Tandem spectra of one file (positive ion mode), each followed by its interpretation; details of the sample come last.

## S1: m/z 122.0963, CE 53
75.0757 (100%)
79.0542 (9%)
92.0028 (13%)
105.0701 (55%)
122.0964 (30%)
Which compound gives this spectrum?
Composition C8H12N+; not identified further. The spectrum may be mixed. Retention time: 1507 s.

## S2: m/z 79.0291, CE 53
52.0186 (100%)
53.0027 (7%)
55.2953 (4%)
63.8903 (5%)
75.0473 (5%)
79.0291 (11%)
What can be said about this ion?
C4H3N2+; most likely C4H2N2 as [M+H]+. No structure assigned. Retention time: 1507 s.
Peak assignments: m/z 52.0186 C3H2N+ loss of HCN; m/z 79.0291 precursor

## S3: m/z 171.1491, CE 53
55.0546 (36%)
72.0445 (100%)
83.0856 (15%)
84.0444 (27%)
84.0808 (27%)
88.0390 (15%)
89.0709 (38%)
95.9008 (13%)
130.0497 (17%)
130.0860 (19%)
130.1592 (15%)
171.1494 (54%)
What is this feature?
[M+H]+ of C9H18N2O; best candidate, uncertain: 3-Cyclohexyl-1,1-dimethylurea, CN(C)C(=O)NC1CCCCC1. Retention time: 1507 s.
Peak assignments: m/z 55.0546 C4H7+; m/z 72.0445 C3H6NO+ loss of C6H13N; m/z 83.0856 C6H11+ loss of C3H8N2O; m/z 84.0444 C4H6NO+ loss of C5H13N; m/z 84.0808 C5H10N+ loss of C4H9NO; m/z 89.0709 C3H9N2O+ loss of C6H10; m/z 171.1494 precursor
Candidates for C9H18N2O [M+H]+, with the chance of each: 3-Cyclohexyl-1,1-dimethylurea, CN(C)C(=O)NC1CCCCC1: 0.61; N,N,4,4,6-pentamethyl-5,6-dihydro-1,3-oxazin-2-amine, CC1CC(C)(C)N=C(N(C)C)O1: 0.10; something else: 0.29

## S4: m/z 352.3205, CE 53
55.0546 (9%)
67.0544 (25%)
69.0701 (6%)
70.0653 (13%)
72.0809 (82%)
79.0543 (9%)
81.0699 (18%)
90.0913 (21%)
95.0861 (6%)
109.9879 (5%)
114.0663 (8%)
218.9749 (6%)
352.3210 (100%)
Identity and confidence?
[M+H]+ of C22H41NO2; a weak lead is 2-(dimethylamino)ethyl (9Z,12Z)-octadeca-9,12-dienoate, CCCCCC=CCC=CCCCCCCCC(=O)OCCN(C)C or something close to it. Likely class: Fatty Acyls. Retention time: 1507 s.
Peak assignments: m/z 55.0546 C4H7+; m/z 67.0544 C5H7+; m/z 69.0701 C5H9+; m/z 70.0653 C4H8N+; m/z 72.0809 C4H10N+; m/z 79.0543 C6H7+; m/z 81.0699 C6H9+; m/z 90.0913 C4H12NO+; m/z 95.0861 C7H11+; m/z 352.3210 precursor
Candidates for C22H41NO2 [M+H]+, with the chance of each: 2-(dimethylamino)ethyl (9Z,12Z)-octadeca-9,12-dienoate, CCCCCC=CCC=CCCCCCCCC(=O)OCCN(C)C: 0.56; N-(1-hydroxybutan-2-yl)octadeca-9,12-dienamide, CCCCCC=CCC=CCCCCCCCC(=O)NC(CC)CO: 0.05; something else: 0.39

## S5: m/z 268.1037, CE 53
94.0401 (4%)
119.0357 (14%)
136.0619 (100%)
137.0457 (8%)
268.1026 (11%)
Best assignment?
Likely Adenosine, Nc1ncnc2c1ncn2C1OC(CO)C(O)C1O (C10H13N5O4, [M+H]+). Likely class: Purine nucleosides. Retention time: 1507 s.
Peak assignments: m/z 94.0401 C4H4N3+; m/z 119.0357 C5H3N4+; m/z 136.0619 C5H6N5+ protonated adenine; m/z 137.0457 C5H5N4O+; m/z 268.1026 precursor
Candidates for C10H13N5O4 [M+H]+, with the chance of each: Adenosine, Nc1ncnc2c1ncn2C1OC(CO)C(O)C1O: 0.84; something else: 0.16

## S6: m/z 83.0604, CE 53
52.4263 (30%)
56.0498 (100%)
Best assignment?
Composition C4H7N2+; not identified further. A better scan would help confirm this. Retention time: 1510 s.
Peak assignments: m/z 56.0498 C3H6N+ loss of HCN
Candidates for C4H6N2 [M+H]+, with the chance of each: Fomepizole, Cc1cn[nH]c1: 0.13; something else: 0.87

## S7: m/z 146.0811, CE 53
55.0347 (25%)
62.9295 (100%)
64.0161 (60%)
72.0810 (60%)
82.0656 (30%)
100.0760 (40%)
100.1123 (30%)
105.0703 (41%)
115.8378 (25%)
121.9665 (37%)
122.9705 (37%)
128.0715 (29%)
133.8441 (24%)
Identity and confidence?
C6H12NO3+; most likely C6H11NO3 as [M+H]+. No structure assigned. Much of the strong signal is not assigned to this ion. Retention time: 1510 s.

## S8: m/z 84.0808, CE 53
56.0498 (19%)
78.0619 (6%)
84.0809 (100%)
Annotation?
Composition C5H10N+; not identified further. A better scan would help confirm this. The spectrum may be mixed. Retention time: 1510 s.
Peak assignments: m/z 56.0498 C3H6N+ loss of C2H4; m/z 84.0809 precursor
Candidates for C5H9N [M+H]+, with the chance of each: 2-ethyl-3-methyl-1H-azirine, CCC1=C(C)N1: 0.22; 1,2,3,6-Tetrahydropyridine, C1=CCNCC1: 0.07; 1-prop-1-en-2-ylaziridine, C=C(C)N1CC1: 0.05; something else: 0.66

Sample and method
Organism or sample type: Mus musculus
Acquired on: Thermo Q Exactive Orbitrap
Material: duodenum intestinal content
Run details: chromatography: HILIC; Merck SeQuant ZIC-HILIC (150 x 2.1 mm, 5 µm)
Study: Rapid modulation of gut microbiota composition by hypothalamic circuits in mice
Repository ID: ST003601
